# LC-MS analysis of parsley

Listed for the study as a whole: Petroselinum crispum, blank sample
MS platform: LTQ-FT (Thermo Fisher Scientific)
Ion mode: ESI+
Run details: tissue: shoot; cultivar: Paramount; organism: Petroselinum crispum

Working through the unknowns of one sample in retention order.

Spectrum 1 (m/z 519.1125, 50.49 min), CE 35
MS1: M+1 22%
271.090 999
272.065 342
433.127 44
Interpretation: Ion formula C24H23O13+; adduct and structure open. This scan alone may not settle the call. Some main peaks are unassigned, so the spectrum may be mixed.

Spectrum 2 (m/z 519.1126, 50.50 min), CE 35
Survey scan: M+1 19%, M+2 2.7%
271.059 999 C15H11O5+
433.156 27
Interpretation: Ion formula probably C24H23O13+.
Possible structures for C24H23O13 [M]+ (probability): Pelargonidin 3-O-(6-O-malonyl-glucoside), O=C(O)CC(=O)OCC1OC(Oc2cc3c(O)cc(O)cc3[o+]c2-c2ccc(O)cc2)C(O)C(O)C1O 16%; something else 84%

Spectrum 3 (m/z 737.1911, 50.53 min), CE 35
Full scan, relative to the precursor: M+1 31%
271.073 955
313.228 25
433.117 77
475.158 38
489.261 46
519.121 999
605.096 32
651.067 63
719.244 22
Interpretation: Formula candidates: C27H38N4O18P+ (86% of fragment height).

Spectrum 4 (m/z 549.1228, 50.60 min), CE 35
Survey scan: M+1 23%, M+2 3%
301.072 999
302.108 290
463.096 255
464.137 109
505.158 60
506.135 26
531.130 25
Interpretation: Formula candidates: C29H27O7P2+ (78% of fragment height).

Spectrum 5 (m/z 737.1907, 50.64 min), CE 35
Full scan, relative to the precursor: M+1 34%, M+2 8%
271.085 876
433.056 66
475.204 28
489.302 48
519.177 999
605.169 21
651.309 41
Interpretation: Formula candidates: C38H33N4O10S+ (81% of fragment height).

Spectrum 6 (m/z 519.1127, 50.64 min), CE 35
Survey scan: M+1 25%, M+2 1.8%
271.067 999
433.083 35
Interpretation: Ion formula probably C24H23O13+. This scan alone may not settle the call.

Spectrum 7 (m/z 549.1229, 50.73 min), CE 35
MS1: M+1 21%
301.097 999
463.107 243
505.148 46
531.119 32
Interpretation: Ion formula probably C25H25O14+. This scan alone may not settle the call. Some main peaks are unassigned, so the spectrum may be mixed.

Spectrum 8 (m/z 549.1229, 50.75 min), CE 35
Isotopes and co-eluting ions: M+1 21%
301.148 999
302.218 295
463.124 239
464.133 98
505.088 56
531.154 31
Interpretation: Ion formula probably C25H25O14+. This scan alone may not settle the call.

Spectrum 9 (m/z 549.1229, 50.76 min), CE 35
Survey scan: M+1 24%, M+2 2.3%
301.122 999 C21H17O2+
463.132 237
505.249 39
531.155 32
Interpretation: Ion formula probably C25H25O14+. This scan alone may not settle the call.
Possible structures (probability): Peonidin 3-(6''-malonyl-glucoside), COc1cc(-c2[o+]c3cc(O)cc(O)c3cc2OC2OC(COC(=O)CC(=O)O)C(O)C(O)C2O)ccc1O as [M]+ 8%; COc1c(OC2OC(COC(=O)CC(=O)O)C(O)C(O)C2O)cc2oc(-c3ccc(O)cc3)cc(=O)c2c1O as [M+H]+ 4%; Luteolin 4'-methyl ether 7-(6''-malonylglucoside), COc1ccc(-c2cc(=O)c3c(O)cc(OC4OC(COC(=O)CC(=O)O)C(O)C(O)C4O)cc3o2)cc1O as [M+H]+ 4%; Chrysoeriol 7-O-(6''-malonyl-glucoside), COc1cc(-c2cc(=O)c3c(O)cc(OC4OC(COC(=O)CC(=O)O)C(O)C(O)C4O)cc3o2)ccc1O as [M+H]+ 4%; something else 80%

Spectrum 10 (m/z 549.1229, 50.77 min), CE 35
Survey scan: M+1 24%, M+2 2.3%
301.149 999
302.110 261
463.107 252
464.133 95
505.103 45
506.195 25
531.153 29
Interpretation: Ion formula probably C25H25O14+. This scan alone may not settle the call.

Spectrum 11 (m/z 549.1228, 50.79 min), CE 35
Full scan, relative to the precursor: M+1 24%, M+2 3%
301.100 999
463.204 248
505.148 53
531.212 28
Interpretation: Ion formula probably C25H25O14+. This scan alone may not settle the call.

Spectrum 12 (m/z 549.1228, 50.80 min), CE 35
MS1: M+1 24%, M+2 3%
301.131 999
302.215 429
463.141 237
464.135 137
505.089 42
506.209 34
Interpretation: Ion formula probably C25H25O14+. This scan alone may not settle the call.

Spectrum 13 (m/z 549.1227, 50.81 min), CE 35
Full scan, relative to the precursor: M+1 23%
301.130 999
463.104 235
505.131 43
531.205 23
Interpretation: Ion formula probably C25H25O14+. This scan alone may not settle the call.

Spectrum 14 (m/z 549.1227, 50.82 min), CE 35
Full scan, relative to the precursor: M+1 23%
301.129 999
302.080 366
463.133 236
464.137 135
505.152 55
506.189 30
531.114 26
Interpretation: Ion formula probably C25H25O14+. This scan alone may not settle the call.

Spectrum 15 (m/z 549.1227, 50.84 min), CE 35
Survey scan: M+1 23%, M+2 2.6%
301.144 999 C18H21O4+
463.201 224
505.153 51
531.251 31
Interpretation: Ion formula probably C25H25O14+. This scan alone may not settle the call.
Possible structures (probability): Peonidin 3-(6''-malonyl-glucoside), COc1cc(-c2[o+]c3cc(O)cc(O)c3cc2OC2OC(COC(=O)CC(=O)O)C(O)C(O)C2O)ccc1O as [M]+ 8%; COc1c(OC2OC(COC(=O)CC(=O)O)C(O)C(O)C2O)cc2oc(-c3ccc(O)cc3)cc(=O)c2c1O as [M+H]+ 4%; Luteolin 4'-methyl ether 7-(6''-malonylglucoside), COc1ccc(-c2cc(=O)c3c(O)cc(OC4OC(COC(=O)CC(=O)O)C(O)C(O)C4O)cc3o2)cc1O as [M+H]+ 4%; Chrysoeriol 7-O-(6''-malonyl-glucoside), COc1cc(-c2cc(=O)c3c(O)cc(OC4OC(COC(=O)CC(=O)O)C(O)C(O)C4O)cc3o2)ccc1O as [M+H]+ 4%; something else 80%

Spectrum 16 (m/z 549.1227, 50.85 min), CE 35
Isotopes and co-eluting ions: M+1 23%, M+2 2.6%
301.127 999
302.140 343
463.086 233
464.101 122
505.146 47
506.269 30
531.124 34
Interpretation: Ion formula probably C25H25O14+. This scan alone may not settle the call.

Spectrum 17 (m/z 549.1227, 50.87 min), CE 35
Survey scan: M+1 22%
301.121 999 C21H17O2+
463.099 242
505.121 54
531.188 32
Interpretation: Ion formula probably C25H25O14+. This scan alone may not settle the call.
Possible structures (probability): Peonidin 3-(6''-malonyl-glucoside), COc1cc(-c2[o+]c3cc(O)cc(O)c3cc2OC2OC(COC(=O)CC(=O)O)C(O)C(O)C2O)ccc1O as [M]+ 8%; COc1c(OC2OC(COC(=O)CC(=O)O)C(O)C(O)C2O)cc2oc(-c3ccc(O)cc3)cc(=O)c2c1O as [M+H]+ 4%; Luteolin 4'-methyl ether 7-(6''-malonylglucoside), COc1ccc(-c2cc(=O)c3c(O)cc(OC4OC(COC(=O)CC(=O)O)C(O)C(O)C4O)cc3o2)cc1O as [M+H]+ 4%; Chrysoeriol 7-O-(6''-malonyl-glucoside), COc1cc(-c2cc(=O)c3c(O)cc(OC4OC(COC(=O)CC(=O)O)C(O)C(O)C4O)cc3o2)ccc1O as [M+H]+ 4%; something else 80%

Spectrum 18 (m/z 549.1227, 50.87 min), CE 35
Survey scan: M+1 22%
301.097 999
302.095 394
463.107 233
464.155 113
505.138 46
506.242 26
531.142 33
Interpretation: Ion formula probably C25H25O14+. This scan alone may not settle the call. Some main peaks are unassigned, so the spectrum may be mixed.

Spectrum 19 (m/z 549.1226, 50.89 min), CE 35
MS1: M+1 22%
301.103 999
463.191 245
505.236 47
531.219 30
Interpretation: Ion formula probably C25H25O14+. This scan alone may not settle the call.
